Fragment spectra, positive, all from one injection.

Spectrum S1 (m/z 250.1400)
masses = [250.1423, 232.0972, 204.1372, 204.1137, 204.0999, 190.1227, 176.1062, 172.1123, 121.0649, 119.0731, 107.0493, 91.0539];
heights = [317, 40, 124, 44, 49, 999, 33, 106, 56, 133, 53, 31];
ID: Unassigned. RT = 6.2 min

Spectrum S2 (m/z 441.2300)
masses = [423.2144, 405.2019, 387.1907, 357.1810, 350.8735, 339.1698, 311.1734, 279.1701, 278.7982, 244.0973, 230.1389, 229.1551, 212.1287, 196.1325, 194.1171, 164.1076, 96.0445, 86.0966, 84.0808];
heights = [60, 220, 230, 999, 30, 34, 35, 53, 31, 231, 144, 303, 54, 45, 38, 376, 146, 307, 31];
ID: Small ions: 164.1076 C10H14NO+, 86.0966 C5H12N+. RT = 6.2 min

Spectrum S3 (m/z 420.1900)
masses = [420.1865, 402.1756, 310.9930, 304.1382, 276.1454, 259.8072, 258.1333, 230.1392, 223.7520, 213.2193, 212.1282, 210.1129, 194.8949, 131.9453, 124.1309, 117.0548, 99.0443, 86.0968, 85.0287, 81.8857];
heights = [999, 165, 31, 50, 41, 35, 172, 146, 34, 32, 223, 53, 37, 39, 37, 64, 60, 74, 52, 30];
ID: Small ions: 117.0548 C5H9O3+, 99.0443 C5H7O2+, 86.0968 C5H12N+, 85.0287 C4H5O2+. RT = 6.3 min

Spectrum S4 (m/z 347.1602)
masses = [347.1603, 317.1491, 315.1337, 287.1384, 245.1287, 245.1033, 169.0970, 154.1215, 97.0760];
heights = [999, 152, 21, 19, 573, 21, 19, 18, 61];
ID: Mass differences fit CH2O to 317.1491. Tentative formulas, best first: C18H23N2O5+ (score 0.73, explains 72%). Top candidate: [M+H]+ of C18H22N2O5. If C18H23N2O5+: assigned ions: 317.1491 C17H21N2O4+, 245.1287 C14H17N2O2+, 97.0760 C5H9N2+. RT = 6.3 min

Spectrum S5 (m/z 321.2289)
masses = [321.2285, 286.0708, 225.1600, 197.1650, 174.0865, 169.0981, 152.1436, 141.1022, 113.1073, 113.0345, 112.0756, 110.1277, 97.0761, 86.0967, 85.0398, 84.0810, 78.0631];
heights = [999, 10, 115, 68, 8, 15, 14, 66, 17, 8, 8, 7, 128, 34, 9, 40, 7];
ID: Tentative formulas, best first: C17H29N4O2+ (score 0.66, explains 86%). Top candidate: [M+H]+ of C17H28N4O2. If C17H29N4O2+: main product ions: 225.1600 C12H21N2O2+, 197.1650 C11H21N2O+, 169.0981 C8H13N2O2+, 152.1436 C10H18N+, 141.1022 C7H13N2O+, 113.1073 C6H13N2+, 113.0345 C4H5N2O2+, 112.0756 C6H10NO+, 97.0761 C5H9N2+, 86.0967 C5H12N+, 85.0398 C3H5N2O+, 84.0810 C5H10N+. RT = 6.3 min

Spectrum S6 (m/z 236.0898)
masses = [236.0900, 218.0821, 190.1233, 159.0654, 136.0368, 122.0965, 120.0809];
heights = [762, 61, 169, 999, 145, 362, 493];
ion = ["C10H15NNaO4+ (precursor)", "", "", "C7H11O4+ loss of C3H4NNa", "C5H7NNaO2+", "C8H12N+", "C8H10N+"]
ID: Ion formula probably C10H15NNaO4+. RT = 6.4 min

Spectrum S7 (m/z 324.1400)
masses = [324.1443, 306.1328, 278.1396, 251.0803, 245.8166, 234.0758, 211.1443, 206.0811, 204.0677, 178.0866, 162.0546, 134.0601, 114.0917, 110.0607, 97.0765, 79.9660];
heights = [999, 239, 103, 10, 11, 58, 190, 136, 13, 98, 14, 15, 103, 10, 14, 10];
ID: Small ions: 114.0917 C6H12NO+, 97.0765 C5H9N2+. RT = 6.4 min

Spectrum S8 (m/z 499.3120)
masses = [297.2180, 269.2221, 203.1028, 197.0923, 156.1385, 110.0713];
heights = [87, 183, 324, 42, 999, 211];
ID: Small ions: 156.1385 C9H18NO+, 110.0713 C5H8N3+. Tentative formulas, best first: C24H43N4O7+ (score 0.11, explains 88%). RT = 6.4 min

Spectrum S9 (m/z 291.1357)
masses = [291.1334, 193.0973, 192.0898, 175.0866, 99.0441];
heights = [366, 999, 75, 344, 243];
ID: Tentative formulas, best first: C15H19N2O4+ (score 0.44, explains 96%). RT = 6.4 min

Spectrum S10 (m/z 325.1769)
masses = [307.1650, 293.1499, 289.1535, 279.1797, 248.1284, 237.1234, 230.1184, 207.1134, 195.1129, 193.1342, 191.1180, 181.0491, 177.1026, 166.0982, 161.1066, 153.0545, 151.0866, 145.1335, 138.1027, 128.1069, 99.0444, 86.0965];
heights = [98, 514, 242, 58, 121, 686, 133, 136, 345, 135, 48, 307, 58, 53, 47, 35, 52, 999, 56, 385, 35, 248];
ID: Mass differences fit CH4O to 293.1499, C5H8O4 to 193.1342. Tentative formulas, best first: C16H25N2O5+ (score 0.81, explains 94%). Top candidate: [M+H]+ of C16H24N2O5. If C16H25N2O5+: assigned ions: 307.1650 C16H23N2O4+, 293.1499 C15H21N2O4+, 289.1535 C16H21N2O3+, 248.1284 C14H18NO3+, 237.1234 C12H17N2O3+, 230.1184 C14H16NO2+, 207.1134 C11H15N2O2+, 195.1129 C10H15N2O2+, 193.1342 C11H17N2O+, 191.1180 C11H15N2O+, 181.0491 C9H9O4+, 177.1026 C10H13N2O+, 161.1066 C10H13N2+, 151.0866 C8H11N2O+, 145.1335 C7H17N2O+, 128.1069 C7H14NO+, 86.0965 C5H12N+. RT = 6.5 min

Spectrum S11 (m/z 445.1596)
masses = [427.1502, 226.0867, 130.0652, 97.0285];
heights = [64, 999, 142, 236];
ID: Tentative formulas, best first: C22H25N2O8+ (score 0.54, explains 87%). Top candidate: [M+H]+ of C22H24N2O8. If C22H25N2O8+: assigned ions: 427.1502 C22H23N2O7+, 226.0867 C14H12NO2+, 130.0652 C9H8N+, 97.0285 C5H5O2+. RT = 6.5 min

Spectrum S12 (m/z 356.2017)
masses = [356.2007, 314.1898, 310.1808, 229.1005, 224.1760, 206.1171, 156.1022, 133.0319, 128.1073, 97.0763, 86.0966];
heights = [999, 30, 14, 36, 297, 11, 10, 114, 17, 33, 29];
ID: Small ions: 128.1073 C7H14NO+, 97.0763 C5H9N2+, 86.0966 C5H12N+. RT = 6.5 min

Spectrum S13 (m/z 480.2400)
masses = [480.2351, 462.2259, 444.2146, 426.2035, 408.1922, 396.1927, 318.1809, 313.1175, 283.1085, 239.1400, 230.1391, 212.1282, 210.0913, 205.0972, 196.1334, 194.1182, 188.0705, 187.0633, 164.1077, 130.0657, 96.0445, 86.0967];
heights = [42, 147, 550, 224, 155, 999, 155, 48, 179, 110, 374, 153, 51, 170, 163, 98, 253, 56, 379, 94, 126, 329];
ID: Small ions: 164.1077 C10H14NO+, 130.0657 C9H8N+, 86.0967 C5H12N+. RT = 6.5 min

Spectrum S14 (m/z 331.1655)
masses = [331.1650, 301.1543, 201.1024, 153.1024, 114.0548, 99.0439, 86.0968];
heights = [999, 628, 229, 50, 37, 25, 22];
ion = ["C18H23N2O4+ (precursor)", "C17H21N2O3+ loss of CH2O", "C12H13N2O+", "C8H13N2O+", "C5H8NO2+", "C5H7O2+", ""]
ID: [M+H]+ of C18H22N2O4; best candidate, uncertain: Quinocarcin, COc1cccc2c1C1COC3C4CC(C(=O)O)C(C(C2)N13)N4C. RT = 6.6 min.
Chance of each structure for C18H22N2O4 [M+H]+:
Quinocarcin, COc1cccc2c1C1COC3C4CC(C(=O)O)C(C(C2)N13)N4C, p=53%
Quinocarmycin, COc1cccc2c1C1(C)COC3C4CC(C(=O)O)C(N4)C(C2)N31, p=5%
other, p=42%

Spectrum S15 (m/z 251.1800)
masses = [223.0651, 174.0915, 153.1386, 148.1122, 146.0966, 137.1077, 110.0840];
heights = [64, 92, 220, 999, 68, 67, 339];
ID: Unknown. RT = 6.6 min

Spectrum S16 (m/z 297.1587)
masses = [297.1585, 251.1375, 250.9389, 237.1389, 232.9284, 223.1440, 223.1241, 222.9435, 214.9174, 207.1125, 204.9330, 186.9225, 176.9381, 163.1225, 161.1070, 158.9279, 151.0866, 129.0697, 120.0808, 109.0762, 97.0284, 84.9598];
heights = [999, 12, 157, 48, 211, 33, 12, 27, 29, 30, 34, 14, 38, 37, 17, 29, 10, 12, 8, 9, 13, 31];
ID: Small ions: 163.1225 C10H15N2+, 161.1070 C10H13N2+, 129.0697 C10H9+. RT = 6.6 min

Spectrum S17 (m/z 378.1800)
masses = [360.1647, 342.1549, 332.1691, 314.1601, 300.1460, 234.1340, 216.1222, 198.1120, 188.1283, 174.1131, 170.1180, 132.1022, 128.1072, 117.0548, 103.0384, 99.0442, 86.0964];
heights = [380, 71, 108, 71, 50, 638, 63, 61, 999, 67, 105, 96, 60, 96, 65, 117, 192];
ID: Small ions: 174.1131 C8H16NO3+, 170.1180 C9H16NO2+, 132.1022 C6H14NO2+, 128.1072 C7H14NO+, 117.0548 C5H9O3+, 103.0384 C4H7O3+, 99.0442 C5H7O2+, 86.0964 C5H12N+. RT = 6.6 min

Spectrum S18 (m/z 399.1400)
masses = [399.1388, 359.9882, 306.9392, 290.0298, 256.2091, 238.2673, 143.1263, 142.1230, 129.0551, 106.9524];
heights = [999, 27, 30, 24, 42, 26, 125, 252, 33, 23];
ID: Small ions: 142.1230 C8H16NO+, 129.0551 C6H9O3+. RT = 6.8 min

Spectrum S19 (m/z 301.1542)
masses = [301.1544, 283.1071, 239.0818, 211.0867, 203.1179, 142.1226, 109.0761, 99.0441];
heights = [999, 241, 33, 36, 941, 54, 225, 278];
ion = ["C17H21N2O3+ (precursor)", "", "", "", "C12H15N2O+ loss of C5H6O2", "C8H16NO+", "C6H9N2+", "C5H7O2+"]
ID: C17H21N2O3+; most likely C17H20N2O3 as [M+H]+. No structure assigned. RT = 6.8 min.
Chance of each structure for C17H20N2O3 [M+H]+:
O=C(C1CCOC1)N1CC2CN(c3ccccc3)C(=O)C2C1, p=20%
other, p=80%

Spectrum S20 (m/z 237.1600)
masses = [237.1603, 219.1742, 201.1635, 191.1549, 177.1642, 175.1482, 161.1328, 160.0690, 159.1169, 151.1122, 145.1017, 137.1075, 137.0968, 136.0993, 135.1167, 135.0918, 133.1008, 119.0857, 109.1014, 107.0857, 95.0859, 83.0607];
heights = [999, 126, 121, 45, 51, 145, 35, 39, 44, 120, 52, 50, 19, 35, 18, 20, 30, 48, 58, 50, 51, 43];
ion = ["C13H21N2O2+ (precursor)", "", "", "C12H19N2+ loss of CH2O2", "", "", "C12H17+ loss of CH4N2O2", "", "C12H15+ loss of CH6N2O2", "C10H15O+ loss of C3H6N2O", "C11H13+ loss of C2H8N2O2", "C8H13N2+", "C9H13O+", "C8H12N2+•", "C10H15+", "C8H11N2+", "C10H13+", "C9H11+", "C8H13+", "C8H11+", "C7H11+", "C4H7N2+"]
ID: Ion formula probably C13H21N2O2+. RT = 6.9 min

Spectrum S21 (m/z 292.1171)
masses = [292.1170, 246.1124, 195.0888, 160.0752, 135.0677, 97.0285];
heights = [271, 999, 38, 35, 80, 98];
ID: Mass differences fit CH2O2 to 246.1124. Tentative formulas, best first: C15H18NO5+ (score 0.79, explains 93%). Top candidate: [M+H]+ of C15H17NO5. If C15H18NO5+: fragments: 246.1124 C14H16NO3+, 97.0285 C5H5O2+. RT = 7.0 min

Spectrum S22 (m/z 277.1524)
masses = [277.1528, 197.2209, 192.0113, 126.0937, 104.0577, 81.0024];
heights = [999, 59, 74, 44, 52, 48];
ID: Ion formula C13H22N2NaO3+; adduct and structure open. This ion alone may not settle the call. RT = 7.0 min

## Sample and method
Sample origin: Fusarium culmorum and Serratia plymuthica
Acquired on: Q-Exactive
Preparation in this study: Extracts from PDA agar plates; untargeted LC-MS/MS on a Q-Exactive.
Treatment: co-culture interaction zone
Medium: PDA agar
Dataset: Fusarium - Serratia Interaction
